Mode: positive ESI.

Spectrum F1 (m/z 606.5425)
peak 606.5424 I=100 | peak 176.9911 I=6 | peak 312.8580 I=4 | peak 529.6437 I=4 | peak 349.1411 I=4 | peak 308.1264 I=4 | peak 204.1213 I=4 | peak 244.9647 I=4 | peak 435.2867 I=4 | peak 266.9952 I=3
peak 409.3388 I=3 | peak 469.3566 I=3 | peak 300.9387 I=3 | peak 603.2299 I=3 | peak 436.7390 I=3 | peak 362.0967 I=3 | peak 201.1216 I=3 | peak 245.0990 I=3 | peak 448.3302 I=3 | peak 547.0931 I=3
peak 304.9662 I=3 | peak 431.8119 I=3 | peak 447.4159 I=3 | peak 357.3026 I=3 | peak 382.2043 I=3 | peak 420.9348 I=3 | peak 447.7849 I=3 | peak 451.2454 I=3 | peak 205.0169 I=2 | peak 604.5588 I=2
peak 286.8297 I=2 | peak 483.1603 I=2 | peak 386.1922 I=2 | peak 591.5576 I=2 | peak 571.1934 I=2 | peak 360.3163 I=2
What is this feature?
The ion is C36H73NNaO4+. This ion alone may not settle the call. RT = 6.5 min

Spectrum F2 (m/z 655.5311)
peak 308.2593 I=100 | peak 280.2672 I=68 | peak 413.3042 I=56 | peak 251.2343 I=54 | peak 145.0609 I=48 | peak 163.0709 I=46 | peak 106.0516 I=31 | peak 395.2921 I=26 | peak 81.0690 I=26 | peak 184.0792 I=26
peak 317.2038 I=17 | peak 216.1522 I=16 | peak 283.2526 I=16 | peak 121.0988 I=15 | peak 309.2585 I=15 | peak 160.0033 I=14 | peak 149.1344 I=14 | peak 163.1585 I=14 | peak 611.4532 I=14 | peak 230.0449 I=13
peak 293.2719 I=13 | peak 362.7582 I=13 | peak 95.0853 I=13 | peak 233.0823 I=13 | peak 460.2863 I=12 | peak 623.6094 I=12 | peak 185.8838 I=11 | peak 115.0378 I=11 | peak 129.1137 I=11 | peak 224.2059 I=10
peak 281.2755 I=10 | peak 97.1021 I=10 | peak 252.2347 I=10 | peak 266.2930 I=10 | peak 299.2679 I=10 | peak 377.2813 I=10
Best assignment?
Low-mass fragments fit 145.0609 C5H9N2O3+, 129.1137 C5H13N4+, 97.1021 C7H13+, 95.0853 C7H11+. Formula: undetermined. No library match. RT = 6.5 min

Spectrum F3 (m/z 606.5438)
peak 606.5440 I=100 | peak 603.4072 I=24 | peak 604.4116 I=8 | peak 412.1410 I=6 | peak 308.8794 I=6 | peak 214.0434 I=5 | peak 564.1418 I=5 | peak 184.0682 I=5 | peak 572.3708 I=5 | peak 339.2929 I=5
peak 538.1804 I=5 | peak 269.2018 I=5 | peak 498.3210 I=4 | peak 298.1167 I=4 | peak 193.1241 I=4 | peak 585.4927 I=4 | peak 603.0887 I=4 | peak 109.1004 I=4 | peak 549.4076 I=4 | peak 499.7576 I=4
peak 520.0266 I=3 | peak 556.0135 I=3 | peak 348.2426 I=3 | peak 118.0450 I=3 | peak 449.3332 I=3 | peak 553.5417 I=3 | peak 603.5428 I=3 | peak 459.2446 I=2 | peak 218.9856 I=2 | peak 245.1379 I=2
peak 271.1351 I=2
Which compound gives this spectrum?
The ion is C36H73NNaO4+. This ion alone may not settle the call. RT = 6.4 min

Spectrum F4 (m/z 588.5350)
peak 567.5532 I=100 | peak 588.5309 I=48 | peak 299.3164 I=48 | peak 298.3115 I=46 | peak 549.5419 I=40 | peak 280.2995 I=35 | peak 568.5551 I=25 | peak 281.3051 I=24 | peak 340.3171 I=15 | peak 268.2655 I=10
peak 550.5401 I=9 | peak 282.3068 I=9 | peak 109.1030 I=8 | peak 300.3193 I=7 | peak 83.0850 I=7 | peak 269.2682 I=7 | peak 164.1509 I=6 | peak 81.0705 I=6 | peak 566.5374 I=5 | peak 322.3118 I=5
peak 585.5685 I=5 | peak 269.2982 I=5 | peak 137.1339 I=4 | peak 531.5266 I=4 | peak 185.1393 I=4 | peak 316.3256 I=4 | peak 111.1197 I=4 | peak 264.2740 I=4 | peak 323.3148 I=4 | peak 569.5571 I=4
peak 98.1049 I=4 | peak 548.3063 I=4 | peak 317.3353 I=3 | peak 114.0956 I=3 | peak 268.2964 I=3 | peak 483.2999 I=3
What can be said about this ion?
Ion formula probably C36H71NNaO3+. This ion alone may not settle the call. RT = 6.7 min

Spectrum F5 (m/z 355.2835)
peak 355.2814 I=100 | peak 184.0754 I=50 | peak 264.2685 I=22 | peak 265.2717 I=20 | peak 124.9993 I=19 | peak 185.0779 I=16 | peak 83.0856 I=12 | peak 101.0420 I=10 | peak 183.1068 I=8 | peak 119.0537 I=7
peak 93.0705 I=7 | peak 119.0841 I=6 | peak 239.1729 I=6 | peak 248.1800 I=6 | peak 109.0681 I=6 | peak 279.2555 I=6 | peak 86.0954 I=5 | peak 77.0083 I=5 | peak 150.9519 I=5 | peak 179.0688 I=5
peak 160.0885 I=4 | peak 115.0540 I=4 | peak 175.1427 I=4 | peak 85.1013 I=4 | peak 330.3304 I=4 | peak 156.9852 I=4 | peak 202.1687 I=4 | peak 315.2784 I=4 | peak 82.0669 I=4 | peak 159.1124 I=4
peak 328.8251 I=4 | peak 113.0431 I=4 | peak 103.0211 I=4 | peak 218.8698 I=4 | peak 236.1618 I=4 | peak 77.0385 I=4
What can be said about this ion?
Low-mass fragments fit 115.0540 C9H7+, 93.0705 C7H9+, 85.1013 C6H13+, 83.0856 C6H11+, 77.0385 C6H5+. Formula: undetermined. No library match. RT = 6.7 min

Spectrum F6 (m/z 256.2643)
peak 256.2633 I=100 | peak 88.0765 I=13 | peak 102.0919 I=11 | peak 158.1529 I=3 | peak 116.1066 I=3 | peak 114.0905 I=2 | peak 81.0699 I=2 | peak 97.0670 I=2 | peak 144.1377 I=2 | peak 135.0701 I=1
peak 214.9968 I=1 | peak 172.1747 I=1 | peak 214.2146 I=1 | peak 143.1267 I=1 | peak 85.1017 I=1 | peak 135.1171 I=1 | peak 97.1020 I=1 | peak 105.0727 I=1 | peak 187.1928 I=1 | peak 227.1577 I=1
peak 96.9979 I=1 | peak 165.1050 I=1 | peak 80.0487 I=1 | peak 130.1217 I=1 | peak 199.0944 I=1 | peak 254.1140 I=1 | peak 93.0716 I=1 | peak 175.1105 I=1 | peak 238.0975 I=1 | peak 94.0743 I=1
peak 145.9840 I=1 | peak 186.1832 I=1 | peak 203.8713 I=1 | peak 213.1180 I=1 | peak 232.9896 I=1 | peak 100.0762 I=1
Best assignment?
Ion C16H34NO+, likely [M+H]+ of C16H33NO; structure open. Likely class: Fatty Acyls. RT = 6.9 min.
Fragment ions: 81.0699 C6H9+; 85.1017 C6H13+; 88.0765 C4H10NO+; 97.1020 C7H13+; 100.0762 C5H10NO+; 102.0919 C5H12NO+; 116.1066 C6H14NO+; 135.1171 C10H15+; 256.2633 C16H34NO+ precursor

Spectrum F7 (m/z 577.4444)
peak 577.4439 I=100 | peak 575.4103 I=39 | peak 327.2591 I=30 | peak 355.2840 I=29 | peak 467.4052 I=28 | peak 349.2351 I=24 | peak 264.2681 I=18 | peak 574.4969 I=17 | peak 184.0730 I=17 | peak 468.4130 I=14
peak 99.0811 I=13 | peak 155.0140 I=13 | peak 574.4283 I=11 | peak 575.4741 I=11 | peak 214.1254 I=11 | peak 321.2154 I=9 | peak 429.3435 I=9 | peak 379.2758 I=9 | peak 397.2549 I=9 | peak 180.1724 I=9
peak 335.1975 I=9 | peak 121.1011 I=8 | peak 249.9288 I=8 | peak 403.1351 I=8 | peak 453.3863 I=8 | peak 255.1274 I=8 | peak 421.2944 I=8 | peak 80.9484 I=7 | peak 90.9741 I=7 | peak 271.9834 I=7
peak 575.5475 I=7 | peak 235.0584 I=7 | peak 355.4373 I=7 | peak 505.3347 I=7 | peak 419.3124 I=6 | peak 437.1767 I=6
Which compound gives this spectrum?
Low-mass fragments fit 121.1011 C9H13+, 99.0811 C6H11O+. Formula: undetermined. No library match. RT = 6.8 min

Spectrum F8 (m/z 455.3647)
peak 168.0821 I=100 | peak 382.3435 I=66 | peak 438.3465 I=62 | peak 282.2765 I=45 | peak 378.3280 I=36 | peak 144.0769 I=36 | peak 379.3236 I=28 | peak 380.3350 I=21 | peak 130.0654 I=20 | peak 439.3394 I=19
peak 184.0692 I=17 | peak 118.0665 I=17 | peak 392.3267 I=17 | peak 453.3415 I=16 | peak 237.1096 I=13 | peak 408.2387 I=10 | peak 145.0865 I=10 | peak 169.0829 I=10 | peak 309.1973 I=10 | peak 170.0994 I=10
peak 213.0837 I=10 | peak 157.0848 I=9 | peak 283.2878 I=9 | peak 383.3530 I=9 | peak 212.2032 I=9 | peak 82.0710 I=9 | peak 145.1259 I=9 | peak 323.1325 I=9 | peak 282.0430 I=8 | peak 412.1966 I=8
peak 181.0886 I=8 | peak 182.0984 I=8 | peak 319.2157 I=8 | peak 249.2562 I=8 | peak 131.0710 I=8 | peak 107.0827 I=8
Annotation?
Ion formula probably C29H47N2O2+. This scan alone may not settle the call. RT = 6.6 min

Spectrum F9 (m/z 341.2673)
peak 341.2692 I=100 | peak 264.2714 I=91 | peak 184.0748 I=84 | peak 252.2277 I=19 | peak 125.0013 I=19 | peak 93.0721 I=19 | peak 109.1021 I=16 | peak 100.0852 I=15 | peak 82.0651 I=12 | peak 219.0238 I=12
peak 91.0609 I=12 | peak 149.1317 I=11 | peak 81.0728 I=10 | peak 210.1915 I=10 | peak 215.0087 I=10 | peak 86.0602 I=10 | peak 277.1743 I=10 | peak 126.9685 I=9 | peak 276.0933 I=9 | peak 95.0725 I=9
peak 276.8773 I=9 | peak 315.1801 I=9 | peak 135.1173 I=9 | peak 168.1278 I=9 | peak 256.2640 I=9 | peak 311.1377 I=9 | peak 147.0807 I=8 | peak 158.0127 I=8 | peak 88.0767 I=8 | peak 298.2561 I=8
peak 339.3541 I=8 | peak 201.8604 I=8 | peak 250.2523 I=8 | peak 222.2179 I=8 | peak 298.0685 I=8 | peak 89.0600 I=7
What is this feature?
Low-mass fragments fit 135.1173 C10H15+, 109.1021 C8H13+, 89.0600 C4H9O2+, 88.0767 C4H10NO+, 86.0602 C4H8NO+, 82.0651 C5H8N+. Formula: undetermined. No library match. RT = 6.7 min

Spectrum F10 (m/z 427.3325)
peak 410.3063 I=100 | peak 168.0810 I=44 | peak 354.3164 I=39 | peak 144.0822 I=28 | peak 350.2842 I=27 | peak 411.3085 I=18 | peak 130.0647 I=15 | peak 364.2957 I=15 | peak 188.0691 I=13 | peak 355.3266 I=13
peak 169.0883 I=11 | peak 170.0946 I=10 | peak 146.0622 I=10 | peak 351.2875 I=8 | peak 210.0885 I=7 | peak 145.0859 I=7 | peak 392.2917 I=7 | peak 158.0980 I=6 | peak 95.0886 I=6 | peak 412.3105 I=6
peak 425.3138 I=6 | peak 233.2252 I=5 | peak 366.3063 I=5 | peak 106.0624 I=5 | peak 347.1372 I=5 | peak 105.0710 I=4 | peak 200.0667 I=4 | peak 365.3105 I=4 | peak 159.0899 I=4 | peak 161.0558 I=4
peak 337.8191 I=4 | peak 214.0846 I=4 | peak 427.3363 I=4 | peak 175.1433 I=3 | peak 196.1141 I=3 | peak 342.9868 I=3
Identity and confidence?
Ion C27H43N2O2+, likely [M+H]+ of C27H42N2O2; structure open. RT = 6.4 min.
Ranked candidates for C27H42N2O2 [M+H]+: 21% CCCCCCCCCCCCCCCC1NC(C(=O)O)Cc2c1[nH]c1ccccc21 (in silico); 79% something else
Fragment ions: 105.0710 C8H9+; 130.0647 C9H8N+; 144.0822 C10H10N+; 158.0980 C11H12N+; 168.0810 C12H10N+; 169.0883 C12H11N+•; 350.2842 C25H36N+ loss of C2H7NO2; 354.3164 C25H40N+ loss of C2H3NO2; 355.3266 C25H41N+•; 410.3063 C27H40NO2+ loss of NH3; 427.3363 C27H43N2O2+ precursor

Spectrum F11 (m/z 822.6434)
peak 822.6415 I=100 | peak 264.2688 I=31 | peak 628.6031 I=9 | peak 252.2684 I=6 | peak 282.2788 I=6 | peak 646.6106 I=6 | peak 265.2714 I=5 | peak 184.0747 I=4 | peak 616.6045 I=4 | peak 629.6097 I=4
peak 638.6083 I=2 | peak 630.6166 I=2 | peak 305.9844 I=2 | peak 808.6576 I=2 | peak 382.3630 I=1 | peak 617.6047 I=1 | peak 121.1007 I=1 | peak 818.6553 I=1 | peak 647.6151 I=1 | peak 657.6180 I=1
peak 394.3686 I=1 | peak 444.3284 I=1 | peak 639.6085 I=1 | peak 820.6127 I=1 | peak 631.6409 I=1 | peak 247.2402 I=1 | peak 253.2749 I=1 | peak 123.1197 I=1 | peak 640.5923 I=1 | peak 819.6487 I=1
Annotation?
Ion formula probably C48H89NO7P+. This scan alone may not settle the call. RT = 7.0 min.
Fragment ions: 184.0747 C5H15NO4P+; 252.2684 C17H34N+; 264.2688 C18H34N+; 282.2788 C18H36NO+; 616.6045 C41H78NO2+; 628.6031 C42H78NO2+; 638.6083 C40H80NO4+; 822.6415 C48H89NO7P+ precursor

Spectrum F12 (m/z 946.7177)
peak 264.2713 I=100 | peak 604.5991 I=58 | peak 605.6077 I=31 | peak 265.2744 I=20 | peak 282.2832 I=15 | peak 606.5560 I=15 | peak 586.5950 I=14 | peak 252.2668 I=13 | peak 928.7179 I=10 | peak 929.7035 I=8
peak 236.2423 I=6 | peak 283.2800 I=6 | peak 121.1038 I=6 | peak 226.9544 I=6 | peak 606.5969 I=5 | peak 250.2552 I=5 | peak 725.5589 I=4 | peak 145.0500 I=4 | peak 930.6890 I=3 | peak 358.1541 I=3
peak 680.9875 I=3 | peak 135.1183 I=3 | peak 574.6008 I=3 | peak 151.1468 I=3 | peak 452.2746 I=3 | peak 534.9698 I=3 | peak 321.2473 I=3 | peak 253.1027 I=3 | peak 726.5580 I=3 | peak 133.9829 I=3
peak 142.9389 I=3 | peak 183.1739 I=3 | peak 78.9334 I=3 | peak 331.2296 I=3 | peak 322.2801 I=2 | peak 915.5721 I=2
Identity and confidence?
Ion C52H100NO13+, likely [M+H]+ of C52H99NO13; structure open. RT = 6.5 min

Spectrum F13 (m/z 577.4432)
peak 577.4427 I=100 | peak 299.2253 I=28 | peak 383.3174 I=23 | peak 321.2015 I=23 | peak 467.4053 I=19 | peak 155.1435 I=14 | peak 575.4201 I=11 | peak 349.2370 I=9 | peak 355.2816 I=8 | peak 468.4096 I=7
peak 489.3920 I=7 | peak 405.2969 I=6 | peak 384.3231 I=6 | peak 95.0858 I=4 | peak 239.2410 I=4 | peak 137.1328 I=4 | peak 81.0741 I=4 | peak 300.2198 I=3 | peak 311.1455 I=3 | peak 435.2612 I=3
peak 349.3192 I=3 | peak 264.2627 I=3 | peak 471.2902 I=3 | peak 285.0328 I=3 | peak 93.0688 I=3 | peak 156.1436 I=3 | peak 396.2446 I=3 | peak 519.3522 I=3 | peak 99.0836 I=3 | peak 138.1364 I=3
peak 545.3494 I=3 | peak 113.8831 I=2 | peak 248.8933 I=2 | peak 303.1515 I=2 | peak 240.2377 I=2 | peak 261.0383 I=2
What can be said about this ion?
Ion formula probably C33H62NaO6+. This scan alone may not settle the call. RT = 7.0 min

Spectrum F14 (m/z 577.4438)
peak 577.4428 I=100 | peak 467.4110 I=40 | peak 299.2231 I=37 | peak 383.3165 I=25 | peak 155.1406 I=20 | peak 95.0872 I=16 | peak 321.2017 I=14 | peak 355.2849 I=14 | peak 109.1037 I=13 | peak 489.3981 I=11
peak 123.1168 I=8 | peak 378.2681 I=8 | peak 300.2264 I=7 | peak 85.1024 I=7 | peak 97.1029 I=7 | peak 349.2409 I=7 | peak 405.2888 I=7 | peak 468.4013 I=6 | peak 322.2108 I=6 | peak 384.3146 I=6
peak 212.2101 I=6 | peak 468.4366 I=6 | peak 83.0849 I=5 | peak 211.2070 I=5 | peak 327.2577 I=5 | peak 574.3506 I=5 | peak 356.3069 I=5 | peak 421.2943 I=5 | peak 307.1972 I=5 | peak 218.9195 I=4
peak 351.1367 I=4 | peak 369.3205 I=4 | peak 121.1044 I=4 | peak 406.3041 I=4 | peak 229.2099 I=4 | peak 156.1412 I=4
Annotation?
Ion formula probably C33H62NaO6+. RT = 6.9 min.
Fragment ions: 83.0849 C6H11+; 85.1024 C6H13+; 123.1168 C9H15+; 211.2070 C14H27O+; 299.2231 C17H31O4+; 421.2943 C23H42NaO5+; 489.3981 C31H53O4+ loss of C2H9NaO2; 577.4428 C33H62NaO6+ precursor

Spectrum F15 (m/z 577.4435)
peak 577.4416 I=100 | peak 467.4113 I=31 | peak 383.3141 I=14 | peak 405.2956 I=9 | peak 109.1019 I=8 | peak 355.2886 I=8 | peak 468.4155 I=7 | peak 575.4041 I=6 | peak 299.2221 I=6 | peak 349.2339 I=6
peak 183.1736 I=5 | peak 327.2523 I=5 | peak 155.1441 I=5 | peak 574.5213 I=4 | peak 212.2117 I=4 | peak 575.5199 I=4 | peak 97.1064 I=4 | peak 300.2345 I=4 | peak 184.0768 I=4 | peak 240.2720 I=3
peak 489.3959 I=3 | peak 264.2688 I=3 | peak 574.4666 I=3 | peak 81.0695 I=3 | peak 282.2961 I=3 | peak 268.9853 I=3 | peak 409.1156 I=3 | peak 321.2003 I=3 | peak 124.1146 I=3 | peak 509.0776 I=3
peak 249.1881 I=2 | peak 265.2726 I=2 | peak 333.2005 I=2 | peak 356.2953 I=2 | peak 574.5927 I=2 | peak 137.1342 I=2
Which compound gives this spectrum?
Low-mass fragments fit 155.1441 C10H19O+, 109.1019 C8H13+, 81.0695 C6H9+. Formula: undetermined. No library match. RT = 6.9 min

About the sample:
Organism: Bacteroides dorei
Instrument: maXis
Sample: material: bacterial culture; method: polar C18 reverse phase, positive ESI, maXis Q-ToF; extract: methanol; strain: Bacteroides dorei CL02T00C15; time: 72 h anaerobic incubation; medium: fecal culture medium with bile salts
Dataset: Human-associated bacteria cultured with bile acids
